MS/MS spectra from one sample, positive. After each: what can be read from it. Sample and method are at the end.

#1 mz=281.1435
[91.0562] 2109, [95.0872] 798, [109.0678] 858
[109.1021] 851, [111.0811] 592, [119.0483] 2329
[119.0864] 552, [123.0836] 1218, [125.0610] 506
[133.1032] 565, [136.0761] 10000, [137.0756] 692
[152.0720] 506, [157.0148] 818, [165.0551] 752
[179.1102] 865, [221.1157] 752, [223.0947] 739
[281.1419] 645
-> Low-mass fragments fit 119.0864 C9H11+, 111.0811 C7H11O+, 109.1021 C8H13+. No confident formula. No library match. Observed at 0.7 min.

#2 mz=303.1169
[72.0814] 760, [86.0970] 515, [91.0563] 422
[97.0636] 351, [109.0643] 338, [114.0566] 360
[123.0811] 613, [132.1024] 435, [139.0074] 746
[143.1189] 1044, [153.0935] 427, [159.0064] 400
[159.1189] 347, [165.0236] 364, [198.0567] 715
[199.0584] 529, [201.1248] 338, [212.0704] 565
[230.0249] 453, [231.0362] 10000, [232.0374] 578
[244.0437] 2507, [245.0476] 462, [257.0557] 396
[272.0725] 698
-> Mass differences fit C3H9N to 244.0437. Low-mass fragments fit 143.1189 C7H15N2O+, 86.0970 C5H12N+, 72.0814 C4H10N+. Tentative formulas, best first: C16H19N2O2S+, score 0.67. If right, neutral C16H18N2O2S, [M+H]+. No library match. Observed at 3.4 min.

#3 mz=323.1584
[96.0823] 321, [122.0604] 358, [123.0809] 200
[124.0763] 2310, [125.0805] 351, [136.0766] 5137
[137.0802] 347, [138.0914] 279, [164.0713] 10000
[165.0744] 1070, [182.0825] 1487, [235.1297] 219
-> Fragments: 182.0825 C9H12NO3+, 164.0713 C9H10NO2+, 136.0766 C8H10NO+, 124.0763 C7H10NO+. Best ion formula, uncertain: C16H23N2O5+. Estimated probability 0.51. Observed at 3.7 min.

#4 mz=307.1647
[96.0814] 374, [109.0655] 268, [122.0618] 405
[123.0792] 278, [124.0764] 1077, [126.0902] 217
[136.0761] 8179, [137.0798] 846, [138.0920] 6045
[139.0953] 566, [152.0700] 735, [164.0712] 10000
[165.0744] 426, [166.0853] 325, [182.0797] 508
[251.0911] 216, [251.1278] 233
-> Best ion formula, uncertain: C16H23N2O4+. A better scan would help confirm this. Estimated probability 0.74. Observed at 3.9 min.

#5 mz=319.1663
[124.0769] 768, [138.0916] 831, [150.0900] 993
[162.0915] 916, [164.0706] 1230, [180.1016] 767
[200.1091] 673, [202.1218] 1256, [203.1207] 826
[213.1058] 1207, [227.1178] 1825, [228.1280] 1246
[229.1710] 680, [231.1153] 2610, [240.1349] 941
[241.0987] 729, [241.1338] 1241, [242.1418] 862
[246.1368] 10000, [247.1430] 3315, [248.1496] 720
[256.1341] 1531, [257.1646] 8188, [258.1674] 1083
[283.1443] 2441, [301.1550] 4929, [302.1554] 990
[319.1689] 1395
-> C17H23N2O4+; most likely C17H22N2O4 as [M+H]+. No structure assigned. Estimated probability 0.71. Observed at 3.9 min.

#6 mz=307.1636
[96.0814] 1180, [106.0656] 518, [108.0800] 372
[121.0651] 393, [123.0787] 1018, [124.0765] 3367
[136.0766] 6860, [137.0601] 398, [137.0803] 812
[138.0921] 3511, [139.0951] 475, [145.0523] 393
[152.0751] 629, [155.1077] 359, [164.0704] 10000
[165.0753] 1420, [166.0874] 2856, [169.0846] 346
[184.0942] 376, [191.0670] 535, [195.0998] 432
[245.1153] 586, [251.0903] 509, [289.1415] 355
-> Best ion formula, uncertain: C16H23N2O4+. A better scan would help confirm this. Estimated probability 0.86. Observed at 3.9 min.

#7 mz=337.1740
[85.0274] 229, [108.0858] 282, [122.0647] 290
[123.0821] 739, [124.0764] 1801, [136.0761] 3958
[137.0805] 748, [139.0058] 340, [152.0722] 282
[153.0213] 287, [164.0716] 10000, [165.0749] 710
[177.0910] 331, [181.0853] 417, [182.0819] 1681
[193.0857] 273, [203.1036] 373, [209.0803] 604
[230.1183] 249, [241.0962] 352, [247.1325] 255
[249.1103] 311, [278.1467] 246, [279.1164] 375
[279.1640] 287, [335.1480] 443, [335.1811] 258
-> Fragment formulas: 164.0716 C9H10NO2+, 136.0761 C8H10NO+. Best ion formula, uncertain: C17H25N2O5+. Estimated probability 0.54. Observed at 4.0 min.

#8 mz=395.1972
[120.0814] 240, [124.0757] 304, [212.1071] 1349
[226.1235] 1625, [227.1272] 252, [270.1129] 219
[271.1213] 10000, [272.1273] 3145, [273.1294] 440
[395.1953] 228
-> Best ion formula, uncertain: C23H27N2O4+. A better scan would help confirm this. Estimated probability 0.80. Observed at 4.0 min.

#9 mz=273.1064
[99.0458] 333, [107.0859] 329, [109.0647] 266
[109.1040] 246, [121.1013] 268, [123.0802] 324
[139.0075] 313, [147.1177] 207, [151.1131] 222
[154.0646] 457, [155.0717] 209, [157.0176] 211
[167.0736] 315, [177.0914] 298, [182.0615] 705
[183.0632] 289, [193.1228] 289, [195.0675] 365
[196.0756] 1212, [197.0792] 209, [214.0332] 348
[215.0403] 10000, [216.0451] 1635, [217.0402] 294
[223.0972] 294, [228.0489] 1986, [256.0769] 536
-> Mass differences fit C2H7N to 228.0489. Best ion formula, uncertain: C15H17N2OS+. Estimated probability 0.67. Observed at 4.1 min.

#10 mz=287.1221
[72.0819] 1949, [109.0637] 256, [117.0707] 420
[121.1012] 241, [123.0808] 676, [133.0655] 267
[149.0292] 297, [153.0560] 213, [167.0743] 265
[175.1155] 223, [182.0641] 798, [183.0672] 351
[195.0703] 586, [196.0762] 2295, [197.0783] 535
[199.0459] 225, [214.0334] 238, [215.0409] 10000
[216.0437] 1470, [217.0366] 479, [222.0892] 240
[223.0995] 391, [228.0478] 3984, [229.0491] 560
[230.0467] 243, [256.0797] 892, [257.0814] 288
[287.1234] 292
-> Tentatively 10-[3-(methylamino)propyl]phenothiazin-3-ol, CNCCCN1c2ccccc2Sc2cc(O)ccc21 or a related isomer (C16H18N2OS, [M+H]+). Class: Benzothiazines. Estimated probability 0.50. Observed at 4.2 min.
Structure candidates for C16H18N2OS [M+H]+, most likely first: 0.18 10-[3-(methylamino)propyl]phenothiazin-3-ol, CNCCCN1c2ccccc2Sc2cc(O)ccc21; 0.82 something else

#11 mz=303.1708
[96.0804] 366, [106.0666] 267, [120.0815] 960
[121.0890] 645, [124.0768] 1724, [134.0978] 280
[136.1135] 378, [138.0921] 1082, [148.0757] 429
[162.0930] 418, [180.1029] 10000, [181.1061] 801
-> Fragments: 180.1029 C10H14NO2+, 162.0930 C10H12NO+, 148.0757 C9H10NO+, 138.0921 C8H12NO+, 124.0768 C7H10NO+, 120.0815 C8H10N+. Best ion formula, uncertain: C17H23N2O3+. Estimated probability 0.53. Observed at 4.3 min.

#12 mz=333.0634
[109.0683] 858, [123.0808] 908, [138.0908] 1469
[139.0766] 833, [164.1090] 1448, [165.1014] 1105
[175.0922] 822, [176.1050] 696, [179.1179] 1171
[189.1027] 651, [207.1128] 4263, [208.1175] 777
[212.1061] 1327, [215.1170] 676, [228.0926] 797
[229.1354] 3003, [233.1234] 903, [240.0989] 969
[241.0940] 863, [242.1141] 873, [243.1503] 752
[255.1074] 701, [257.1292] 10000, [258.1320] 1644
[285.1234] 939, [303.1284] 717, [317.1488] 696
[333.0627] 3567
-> Ion formula C12H14N4NaO4S+; adduct and structure open. This ion alone may not settle the call. Much of the strong signal is not assigned to this ion. Observed at 4.4 min.

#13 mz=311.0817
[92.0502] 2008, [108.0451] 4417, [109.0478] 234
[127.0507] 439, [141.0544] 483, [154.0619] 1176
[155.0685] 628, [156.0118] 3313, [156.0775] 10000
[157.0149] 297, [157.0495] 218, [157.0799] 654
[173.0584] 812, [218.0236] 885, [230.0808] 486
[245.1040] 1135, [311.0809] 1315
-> [M+H]+ of C12H14N4O4S, probably Sulfadimethoxine, COc1cc(NS(=O)(=O)c2ccc(N)cc2)nc(OC)n1. Class: Benzene and substituted derivatives. Estimated probability 0.79. Observed at 4.4 min.
Structure candidates for C12H14N4O4S [M+H]+, most likely first: 0.79 Sulfadimethoxine, COc1cc(NS(=O)(=O)c2ccc(N)cc2)nc(OC)n1; 0.09 sulphamoprine, COc1cc(OC)nc(NS(=O)(=O)c2ccc(N)cc2)n1; 0.05 Sulfadoxine, COc1ncnc(NS(=O)(=O)c2ccc(N)cc2)c1OC; 0.07 something else

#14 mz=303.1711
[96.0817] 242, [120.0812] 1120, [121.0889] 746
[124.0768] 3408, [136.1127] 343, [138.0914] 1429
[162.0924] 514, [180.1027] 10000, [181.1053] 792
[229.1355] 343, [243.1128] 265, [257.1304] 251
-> Main product ions: 180.1027 C10H14NO2+, 124.0768 C7H10NO+. Best ion formula, uncertain: C17H23N2O3+. Estimated probability 0.53. Observed at 4.4 min.

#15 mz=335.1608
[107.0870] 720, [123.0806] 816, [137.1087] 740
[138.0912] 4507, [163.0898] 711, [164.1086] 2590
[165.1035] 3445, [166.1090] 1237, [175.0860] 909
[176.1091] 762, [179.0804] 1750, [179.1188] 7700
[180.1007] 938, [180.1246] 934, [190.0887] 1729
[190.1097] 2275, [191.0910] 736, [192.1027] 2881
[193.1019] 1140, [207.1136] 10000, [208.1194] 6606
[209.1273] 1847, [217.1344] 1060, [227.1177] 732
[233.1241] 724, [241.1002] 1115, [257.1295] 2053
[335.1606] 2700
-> C17H23N2O5+; most likely C17H22N2O5 as [M+H]+. No structure assigned. Estimated probability 0.79. Observed at 4.4 min.

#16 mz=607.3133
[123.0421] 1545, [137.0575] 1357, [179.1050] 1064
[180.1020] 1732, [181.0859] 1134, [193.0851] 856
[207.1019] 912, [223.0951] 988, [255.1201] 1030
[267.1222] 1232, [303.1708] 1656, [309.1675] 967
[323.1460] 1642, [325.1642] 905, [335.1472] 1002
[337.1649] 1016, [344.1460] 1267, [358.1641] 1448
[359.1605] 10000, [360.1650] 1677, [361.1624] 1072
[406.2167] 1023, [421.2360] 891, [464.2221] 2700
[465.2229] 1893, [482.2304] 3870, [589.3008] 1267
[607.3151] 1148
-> C33H43N4O7+; most likely C33H42N4O7 as [M+H]+. No structure assigned. A better scan would help confirm this. Estimated probability 0.74. Observed at 4.5 min.

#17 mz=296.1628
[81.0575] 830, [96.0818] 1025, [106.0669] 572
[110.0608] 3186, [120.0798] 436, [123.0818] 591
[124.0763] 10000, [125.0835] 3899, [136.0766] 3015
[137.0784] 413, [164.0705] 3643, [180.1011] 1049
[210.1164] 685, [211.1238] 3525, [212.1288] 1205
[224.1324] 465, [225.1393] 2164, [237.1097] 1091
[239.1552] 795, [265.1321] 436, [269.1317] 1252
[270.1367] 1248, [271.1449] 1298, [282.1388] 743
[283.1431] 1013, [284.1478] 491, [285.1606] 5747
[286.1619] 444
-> Low-mass fragments fit 136.0766 C8H10NO+, 110.0608 C6H8NO+, 96.0818 C6H10N+. No confident formula. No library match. Observed at 4.7 min.

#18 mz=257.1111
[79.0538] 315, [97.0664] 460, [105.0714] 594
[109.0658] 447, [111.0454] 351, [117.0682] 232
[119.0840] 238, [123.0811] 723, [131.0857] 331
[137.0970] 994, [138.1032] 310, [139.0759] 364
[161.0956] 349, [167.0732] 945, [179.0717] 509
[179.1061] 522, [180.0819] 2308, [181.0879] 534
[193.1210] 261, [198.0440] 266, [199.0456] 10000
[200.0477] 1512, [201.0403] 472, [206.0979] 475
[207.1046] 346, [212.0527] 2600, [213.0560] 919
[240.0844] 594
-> Tentative formulas, best first: C15H17N2S+, score 0.92. If right, neutral C15H16N2S, [M+H]+. Assuming C15H17N2S+: fragment formulas: 240.0844 C15H14NS+, 212.0527 C13H10NS+, 180.0819 C13H10N+. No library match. Observed at 4.8 min.

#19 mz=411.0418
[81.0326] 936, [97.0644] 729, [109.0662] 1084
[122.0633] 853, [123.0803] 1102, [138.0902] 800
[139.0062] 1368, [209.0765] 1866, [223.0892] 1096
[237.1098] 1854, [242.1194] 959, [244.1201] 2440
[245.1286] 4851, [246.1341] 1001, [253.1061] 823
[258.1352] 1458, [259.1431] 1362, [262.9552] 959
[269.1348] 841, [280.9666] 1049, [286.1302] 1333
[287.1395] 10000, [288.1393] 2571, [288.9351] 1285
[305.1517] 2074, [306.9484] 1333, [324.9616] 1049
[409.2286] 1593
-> Reads as inorganic or metal-containing ion. A better scan would help confirm this. Estimated probability 0.78. Observed at 4.8 min.

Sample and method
Study organism: Homo sapiens
Mass spectrometer: maXis
Preparation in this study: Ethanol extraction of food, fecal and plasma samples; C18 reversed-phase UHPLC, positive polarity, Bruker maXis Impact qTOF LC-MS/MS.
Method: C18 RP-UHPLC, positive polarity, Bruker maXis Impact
Extract: ethanol
Title: CIAO C18-LC-MS/MS Positive Polarity
Keywords: fecal, plasma, food
MassIVE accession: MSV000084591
